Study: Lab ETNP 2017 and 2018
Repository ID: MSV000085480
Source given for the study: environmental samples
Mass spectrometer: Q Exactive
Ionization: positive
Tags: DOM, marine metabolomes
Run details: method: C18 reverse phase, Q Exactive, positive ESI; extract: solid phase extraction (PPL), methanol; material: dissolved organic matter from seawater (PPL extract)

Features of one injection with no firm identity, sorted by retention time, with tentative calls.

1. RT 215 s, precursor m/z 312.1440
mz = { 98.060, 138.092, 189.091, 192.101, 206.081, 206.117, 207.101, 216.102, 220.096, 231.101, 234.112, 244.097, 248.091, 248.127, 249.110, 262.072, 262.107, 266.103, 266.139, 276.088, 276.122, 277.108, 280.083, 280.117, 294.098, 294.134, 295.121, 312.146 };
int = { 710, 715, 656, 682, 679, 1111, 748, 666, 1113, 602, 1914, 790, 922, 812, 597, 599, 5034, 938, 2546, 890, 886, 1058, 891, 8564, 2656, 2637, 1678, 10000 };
assignment = ["C5H8NO+", "C8H12NO+", "C12H13O2+", "C11H14NO2+", "C11H12NO3+", "C12H16NO2+", "C12H15O3+", "C13H14NO2+ loss of C2H8O4", "C12H14NO3+ loss of C3H8O3", "C14H15O3+ loss of CH7NO3", "C13H16NO3+ loss of C2H6O3", "C14H14NO3+ loss of CH8O3", "C13H14NO4+ loss of C2H8O2", "", "", "", "C14H16NO4+ loss of CH6O2", "C13H16NO5+ loss of C2H6O", "C14H20NO4+ loss of CH2O2", "", "C15H18NO4+ loss of 2 H2O", "C15H17O5+ loss of H2O + NH3", "", "C14H18NO5+ loss of CH4O", "", "C15H20NO5+ loss of H2O", "", "C15H22NO6+ (precursor)"]
Which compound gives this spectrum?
C15H22NO6+; most likely C15H21NO6 as [M+H]+. No structure assigned.

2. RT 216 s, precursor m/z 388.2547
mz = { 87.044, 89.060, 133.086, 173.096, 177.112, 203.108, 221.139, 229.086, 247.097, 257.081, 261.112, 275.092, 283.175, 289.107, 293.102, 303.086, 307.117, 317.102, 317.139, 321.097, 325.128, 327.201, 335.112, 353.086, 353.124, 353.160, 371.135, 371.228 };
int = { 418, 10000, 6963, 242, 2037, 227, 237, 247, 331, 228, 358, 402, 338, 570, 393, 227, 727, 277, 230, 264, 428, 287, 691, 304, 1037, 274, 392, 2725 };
assignment = ["C4H7O2+", "C4H9O2+ (piece *CCOCCO)", "C6H13O3+ (piece *CCOCCOCCO)", "", "C8H17O4+ (piece *CCOCCOCCOCCO)", "", "", "", "", "", "", "", "", "", "", "", "", "", "", "", "", "", "", "", "", "", "", "C16H35O9+ loss of NH3"]
Best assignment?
[M+NH4]+ of C16H34O9, probably Octaethylene glycol, OCCOCCOCCOCCOCCOCCOCCOCCO. Likely class: Organooxygen compounds.
Structure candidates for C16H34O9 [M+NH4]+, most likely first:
Octaethylene glycol, OCCOCCOCCOCCOCCOCCOCCOCCO (88%)
not listed (12%)

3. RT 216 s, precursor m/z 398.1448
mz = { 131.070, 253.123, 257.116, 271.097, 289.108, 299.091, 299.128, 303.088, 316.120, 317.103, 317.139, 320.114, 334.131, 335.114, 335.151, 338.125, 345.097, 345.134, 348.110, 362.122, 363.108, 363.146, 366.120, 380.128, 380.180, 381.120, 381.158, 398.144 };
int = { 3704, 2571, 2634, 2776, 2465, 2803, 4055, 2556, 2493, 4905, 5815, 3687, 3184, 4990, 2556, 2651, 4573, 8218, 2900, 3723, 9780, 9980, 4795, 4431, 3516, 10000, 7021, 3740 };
assignment = ["C6H11O3+", "C17H17O2+", "C16H17O3+", "C16H15O4+", "C16H17O5+", "C17H15O5+ loss of CH9NO4", "", "", "", "C17H17O6+ loss of CH7NO3", "", "C16H18NO6+ loss of C2H6O3", "", "C17H19O7+ loss of CH5NO2", "", "C16H20NO7+ loss of C2H4O2", "C18H17O7+ loss of 2 H2O + NH3", "", "", "C18H20NO7+ loss of 2 H2O", "C18H19O8+ loss of H2O + NH3", "", "C17H20NO8+ loss of CH4O", "", "", "C18H21O9+ loss of NH3", "", "C18H24NO9+ (precursor)"]
Identity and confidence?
Best ion formula, uncertain: C18H24NO9+.

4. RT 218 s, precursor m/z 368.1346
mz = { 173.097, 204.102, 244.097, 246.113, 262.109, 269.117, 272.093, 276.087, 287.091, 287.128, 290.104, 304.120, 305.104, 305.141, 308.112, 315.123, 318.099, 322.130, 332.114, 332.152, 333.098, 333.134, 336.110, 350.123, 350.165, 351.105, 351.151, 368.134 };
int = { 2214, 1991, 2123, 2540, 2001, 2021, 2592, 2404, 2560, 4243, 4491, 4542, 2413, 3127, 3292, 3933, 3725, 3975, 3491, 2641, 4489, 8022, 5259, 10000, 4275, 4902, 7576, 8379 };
assignment = ["C12H13O+", "C12H14NO2+", "C14H14NO3+", "C14H16NO3+", "", "", "C15H14NO4+ loss of C2H8O4", "C14H14NO5+ loss of C3H8O3", "C16H15O5+ loss of CH7NO3", "", "C15H16NO5+ loss of C2H6O3", "", "", "", "C15H18NO6+ loss of C2H4O2", "", "C16H16NO6+ loss of CH6O2", "C16H20NO6+ loss of CH2O2", "C17H18NO6+ loss of 2 H2O", "", "C17H17O7+ loss of H2O + NH3", "", "", "C17H20NO7+ loss of H2O", "", "", "", "C17H22NO8+ (precursor)"]
What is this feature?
Best ion formula, uncertain: C17H22NO8+.

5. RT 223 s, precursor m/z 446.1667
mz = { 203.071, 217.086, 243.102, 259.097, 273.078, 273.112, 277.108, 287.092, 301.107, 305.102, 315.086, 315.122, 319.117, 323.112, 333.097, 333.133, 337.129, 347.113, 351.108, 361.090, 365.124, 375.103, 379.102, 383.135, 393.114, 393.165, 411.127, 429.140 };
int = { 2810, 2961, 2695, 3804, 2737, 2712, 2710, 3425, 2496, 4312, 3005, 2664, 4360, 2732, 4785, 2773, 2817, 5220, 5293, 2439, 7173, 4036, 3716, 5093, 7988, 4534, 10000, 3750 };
assignment = ["C12H11O3+", "C13H13O3+", "C15H15O3+", "", "", "C16H17O4+", "C15H17O5+", "C16H15O5+", "C17H17O5+", "C16H17O6+", "C17H15O6+", "C18H19O5+", "C17H19O6+", "C16H19O7+", "C17H17O7+", "C18H21O6+", "C17H21O7+", "C18H19O7+ loss of CH9NO4", "C17H19O8+ loss of C2H9NO3", "", "C18H21O8+ loss of CH7NO3", "", "C18H19O9+ loss of CH9NO2", "C18H23O9+ loss of CH5NO2", "", "C16H27NO10+•", "C19H23O10+ loss of H2O + NH3", "C19H25O11+ loss of NH3"]
Annotation?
Best ion formula, uncertain: C19H28NO11+.

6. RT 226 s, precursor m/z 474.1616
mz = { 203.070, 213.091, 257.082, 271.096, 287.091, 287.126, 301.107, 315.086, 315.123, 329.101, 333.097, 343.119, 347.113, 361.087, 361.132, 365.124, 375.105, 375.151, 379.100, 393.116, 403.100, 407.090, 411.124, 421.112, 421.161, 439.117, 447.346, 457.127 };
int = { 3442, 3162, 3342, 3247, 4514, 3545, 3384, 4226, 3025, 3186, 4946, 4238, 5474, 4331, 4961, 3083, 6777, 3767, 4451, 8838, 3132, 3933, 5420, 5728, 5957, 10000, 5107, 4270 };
assignment = ["C12H11O3+", "C14H13O2+", "C15H13O4+", "", "", "C17H19O4+", "C17H17O5+", "C17H15O6+", "C18H19O5+", "C18H17O6+", "C17H17O7+", "C19H19O6+", "C18H19O7+", "", "", "C18H21O8+", "", "C16H25NO9+•", "", "", "", "", "", "C20H21O10+ loss of 2 H2O + NH3", "", "", "", ""]
Which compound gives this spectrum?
Best ion formula, uncertain: C20H28NO12+.

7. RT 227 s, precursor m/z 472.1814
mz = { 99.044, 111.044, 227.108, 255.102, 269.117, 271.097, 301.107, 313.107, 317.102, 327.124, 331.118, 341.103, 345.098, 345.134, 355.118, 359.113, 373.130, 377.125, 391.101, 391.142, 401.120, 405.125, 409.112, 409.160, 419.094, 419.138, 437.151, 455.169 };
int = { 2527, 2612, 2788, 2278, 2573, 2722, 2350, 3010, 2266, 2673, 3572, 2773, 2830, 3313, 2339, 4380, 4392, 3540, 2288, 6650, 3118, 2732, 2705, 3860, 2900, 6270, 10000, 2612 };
assignment = ["C5H7O2+", "C6H7O2+", "C15H15O2+", "C16H15O3+", "", "", "", "C18H17O5+", "", "C19H19O5+", "C18H19O6+", "C19H17O6+", "C18H17O7+", "C19H21O6+", "C20H19O6+", "C19H19O7+", "C20H21O7+ loss of CH9NO4", "C19H21O8+ loss of C2H9NO3", "C19H19O9+ loss of C2H11NO2", "", "", "C16H23NO11+•", "C19H21O10+ loss of C2H9NO", "", "", "", "", ""]
Annotation?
The ion is C21H30NO11+.

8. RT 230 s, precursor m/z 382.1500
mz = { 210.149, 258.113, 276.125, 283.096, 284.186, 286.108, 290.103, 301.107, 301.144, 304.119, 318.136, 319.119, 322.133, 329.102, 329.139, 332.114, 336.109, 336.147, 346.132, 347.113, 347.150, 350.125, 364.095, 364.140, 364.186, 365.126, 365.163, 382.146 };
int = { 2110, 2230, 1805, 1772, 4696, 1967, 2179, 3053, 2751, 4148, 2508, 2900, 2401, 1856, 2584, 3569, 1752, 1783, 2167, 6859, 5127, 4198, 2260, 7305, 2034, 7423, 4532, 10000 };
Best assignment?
Mass differences fit H2O to 364.140, H2O + NH3 to 347.113, C2H6O to 336.109. No confident formula. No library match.

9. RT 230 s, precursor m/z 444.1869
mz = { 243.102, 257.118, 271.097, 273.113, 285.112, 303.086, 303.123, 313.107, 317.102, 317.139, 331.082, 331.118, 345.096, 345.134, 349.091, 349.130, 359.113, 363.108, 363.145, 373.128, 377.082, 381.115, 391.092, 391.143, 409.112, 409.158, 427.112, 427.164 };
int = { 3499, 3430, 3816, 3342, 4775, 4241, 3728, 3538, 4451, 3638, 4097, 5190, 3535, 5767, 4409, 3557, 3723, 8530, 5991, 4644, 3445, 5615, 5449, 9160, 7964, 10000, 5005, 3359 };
assignment = ["C15H15O3+", "", "", "", "C17H17O4+", "", "C17H19O5+", "C18H17O5+", "C17H17O6+", "C18H21O5+", "C17H15O7+", "C18H19O6+", "C18H17O7+ loss of C2H13NO3", "C19H21O6+ loss of CH9NO4", "C17H17O8+ loss of C3H13NO2", "C18H21O7+ loss of C2H9NO3", "C19H19O7+ loss of CH11NO3", "C18H19O8+ loss of C2H11NO2", "C19H23O7+ loss of CH7NO3", "C20H21O7+ loss of H9NO3", "", "", "", "", "", "", "", ""]
What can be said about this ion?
The ion is C20H30NO10+.

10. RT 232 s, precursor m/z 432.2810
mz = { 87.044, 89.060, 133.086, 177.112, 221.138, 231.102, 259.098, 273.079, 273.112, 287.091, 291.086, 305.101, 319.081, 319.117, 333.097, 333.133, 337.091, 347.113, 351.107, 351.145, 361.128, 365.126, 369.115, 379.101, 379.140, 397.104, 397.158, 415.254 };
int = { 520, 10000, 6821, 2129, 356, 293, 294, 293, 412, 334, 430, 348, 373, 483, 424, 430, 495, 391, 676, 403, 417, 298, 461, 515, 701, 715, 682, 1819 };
assignment = ["C4H7O2+", "C4H9O2+", "C6H13O3+", "C8H17O4+", "", "", "", "", "", "", "", "", "", "", "", "", "", "", "", "", "", "", "", "", "", "", "", "C18H39O10+ loss of NH3"]
Best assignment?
[M+NH4]+ of C18H38O10; probably Nonaethylene glycol, OCCOCCOCCOCCOCCOCCOCCOCCOCCO or a near isomer. Likely class: Organooxygen compounds.
Structure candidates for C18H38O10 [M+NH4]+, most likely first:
Nonaethylene glycol, OCCOCCOCCOCCOCCOCCOCCOCCOCCO (46%)
not listed (54%)

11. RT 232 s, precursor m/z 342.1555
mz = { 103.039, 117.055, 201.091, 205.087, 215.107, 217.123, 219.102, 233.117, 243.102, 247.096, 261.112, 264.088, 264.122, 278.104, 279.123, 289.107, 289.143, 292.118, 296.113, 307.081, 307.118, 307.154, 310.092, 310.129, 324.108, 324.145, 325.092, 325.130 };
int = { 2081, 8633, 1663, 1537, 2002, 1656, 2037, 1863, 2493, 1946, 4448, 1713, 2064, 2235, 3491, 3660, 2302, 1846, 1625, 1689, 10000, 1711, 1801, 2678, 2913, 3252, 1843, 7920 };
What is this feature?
Mass differences fit NH3 to 325.130, H2O to 324.145, CH4O to 310.129, H2O + NH3 to 307.118. Candidate ion formulas, none certain: C16H24NO7+, score 0.81. Under C16H24NO7+: fragment formulas: 325.130 C16H21O7+, 324.145 C16H22NO6+, 310.129 C15H20NO6+, 307.118 C16H19O6+, 296.113 C14H18NO6+, 292.118 C15H18NO5+, 289.107 C16H17O5+, 279.123 C15H19O5+, 264.122 C14H18NO4+, 264.088 C13H14NO5+, 261.112 C15H17O4+, 247.096 C14H15O4+, 243.102 C15H15O3+, 233.117 C14H17O3+, 219.102 C13H15O3+, 217.123 C14H17O2+, 215.107 C14H15O2+, 205.087 C12H13O3+, 201.091 C13H13O2+, 117.055 C5H9O3+, 103.039 C4H7O3+. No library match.

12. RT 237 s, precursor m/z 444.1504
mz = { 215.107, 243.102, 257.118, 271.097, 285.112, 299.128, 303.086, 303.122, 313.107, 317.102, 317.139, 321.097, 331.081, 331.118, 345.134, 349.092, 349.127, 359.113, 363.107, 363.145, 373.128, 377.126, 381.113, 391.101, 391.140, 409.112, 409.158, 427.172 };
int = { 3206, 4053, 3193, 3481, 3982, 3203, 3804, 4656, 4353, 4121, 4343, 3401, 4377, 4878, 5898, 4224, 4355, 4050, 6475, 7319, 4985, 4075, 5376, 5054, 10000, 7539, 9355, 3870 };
assignment = ["C14H15O2+", "C15H15O3+", "C16H17O3+", "C16H15O4+", "C17H17O4+", "C18H19O4+", "C16H15O6+", "C17H19O5+", "C18H17O5+", "C17H17O6+", "C18H21O5+", "C16H17O7+", "C17H15O7+", "C18H19O6+", "", "C17H17O8+ loss of C2H9NO3", "C18H21O7+ loss of CH5NO4", "", "C18H19O8+ loss of CH7NO3", "", "", "", "", "C19H19O9+ loss of 2 H2O + NH3", "", "C19H21O10+ loss of H2O + NH3", "", ""]
Annotation?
The ion is C19H26NO11+.

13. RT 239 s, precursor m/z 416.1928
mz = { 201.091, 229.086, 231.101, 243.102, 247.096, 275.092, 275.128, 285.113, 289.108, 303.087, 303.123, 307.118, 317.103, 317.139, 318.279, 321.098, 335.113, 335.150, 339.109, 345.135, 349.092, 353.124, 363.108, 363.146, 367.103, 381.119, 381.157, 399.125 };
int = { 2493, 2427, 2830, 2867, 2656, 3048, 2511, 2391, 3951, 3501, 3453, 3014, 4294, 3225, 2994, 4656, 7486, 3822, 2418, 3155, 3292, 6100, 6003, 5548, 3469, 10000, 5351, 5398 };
assignment = ["C13H13O2+", "", "", "", "", "", "C16H19O4+", "C17H17O4+", "C16H17O5+", "C16H15O6+", "C17H19O5+", "C16H19O6+", "C17H17O6+ loss of C2H13NO3", "C18H21O5+ loss of CH9NO4", "", "C16H17O7+ loss of C3H13NO2", "C17H19O7+ loss of C2H11NO2", "C18H23O6+ loss of CH7NO3", "C16H19O8+ loss of C3H11NO", "C19H21O6+ loss of H9NO3", "", "C17H21O8+ loss of C2H9NO", "", "C19H23O7+ loss of 2 H2O + NH3", "", "", "", ""]
What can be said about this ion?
C19H30NO9+; most likely C19H26O9 as [M+NH4]+. No structure assigned.

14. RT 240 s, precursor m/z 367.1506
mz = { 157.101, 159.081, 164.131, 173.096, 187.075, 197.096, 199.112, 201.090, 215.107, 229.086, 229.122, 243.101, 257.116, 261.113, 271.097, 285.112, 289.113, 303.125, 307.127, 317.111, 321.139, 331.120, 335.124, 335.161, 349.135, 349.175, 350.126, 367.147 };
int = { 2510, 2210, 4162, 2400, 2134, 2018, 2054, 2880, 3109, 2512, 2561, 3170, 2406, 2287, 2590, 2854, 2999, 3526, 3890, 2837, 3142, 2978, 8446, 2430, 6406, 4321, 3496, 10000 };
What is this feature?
Mass differences fit CH4O to 335.124. Low-mass fragments fit 157.101 C12H13+. No confident formula. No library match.

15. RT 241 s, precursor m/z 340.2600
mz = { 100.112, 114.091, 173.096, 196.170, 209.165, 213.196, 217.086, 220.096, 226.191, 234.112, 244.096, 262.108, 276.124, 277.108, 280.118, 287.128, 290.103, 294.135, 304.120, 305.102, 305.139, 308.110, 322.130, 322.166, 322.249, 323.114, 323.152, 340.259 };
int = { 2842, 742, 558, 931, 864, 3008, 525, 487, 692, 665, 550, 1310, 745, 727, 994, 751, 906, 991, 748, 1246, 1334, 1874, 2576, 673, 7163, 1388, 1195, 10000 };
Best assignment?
Best ion formula, uncertain: C18H34N3O3+. Another ion of the same compound would help confirm this.
